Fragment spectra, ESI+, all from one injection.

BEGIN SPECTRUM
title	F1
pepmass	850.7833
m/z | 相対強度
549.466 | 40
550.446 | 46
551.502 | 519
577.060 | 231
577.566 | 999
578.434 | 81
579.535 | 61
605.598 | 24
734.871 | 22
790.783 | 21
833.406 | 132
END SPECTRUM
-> Ion formula probably C53H104NO6+. RT 1985 s.

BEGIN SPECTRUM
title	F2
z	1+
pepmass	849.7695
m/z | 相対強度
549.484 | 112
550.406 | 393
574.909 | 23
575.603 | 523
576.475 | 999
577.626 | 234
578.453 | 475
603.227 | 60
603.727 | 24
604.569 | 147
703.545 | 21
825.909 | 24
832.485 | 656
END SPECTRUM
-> Ion formula probably C53H102NO6+. What was isolated is the M+1 isotope of that ion. (p = 0.64). RT 2065 s.

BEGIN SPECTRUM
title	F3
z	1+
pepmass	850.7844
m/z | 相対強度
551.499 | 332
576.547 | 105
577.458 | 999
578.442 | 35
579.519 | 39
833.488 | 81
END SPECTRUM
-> Ion formula probably C53H104NO6+. Some main peaks are unassigned, so the spectrum may be mixed. RT 2067 s.

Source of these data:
Source: Mus musculus
MS platform: LTQ-FT Thermo Scientific
Material: hepatocyte lipid droplets
Genotype: wild type
Treatment: fed high-fat diet
Method: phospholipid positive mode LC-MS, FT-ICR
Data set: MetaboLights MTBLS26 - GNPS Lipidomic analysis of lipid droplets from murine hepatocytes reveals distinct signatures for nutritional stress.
